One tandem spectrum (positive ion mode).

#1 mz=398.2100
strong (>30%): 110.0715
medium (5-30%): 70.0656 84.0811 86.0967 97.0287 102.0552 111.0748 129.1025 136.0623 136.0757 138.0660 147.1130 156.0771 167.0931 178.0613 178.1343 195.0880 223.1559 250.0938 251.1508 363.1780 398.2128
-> Small ions: 167.0931 C7H11N4O+, 156.0771 C6H10N3O2+, 147.1130 C6H15N2O2+, 138.0660 C6H8N3O+, 129.1025 C6H13N2O+, 110.0715 C5H8N3+, 102.0552 C4H8NO2+, 97.0287 C5H5O2+, 86.0967 C5H12N+, 84.0811 C5H10N+, 70.0656 C4H8N+. Often a marker: 110.0715 (histidine immonium); isomers are possible. tR 20 s.

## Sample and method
Organism or sample type: Mus musculus
Acquired on: Q Exactive
Study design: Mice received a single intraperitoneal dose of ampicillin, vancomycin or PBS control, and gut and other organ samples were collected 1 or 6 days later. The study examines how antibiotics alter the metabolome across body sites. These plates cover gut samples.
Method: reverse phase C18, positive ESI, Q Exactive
Extract: methanol-water (1:1)
Material: ileum
Project: ABX 3D Mouse Plates 1-16
Accession: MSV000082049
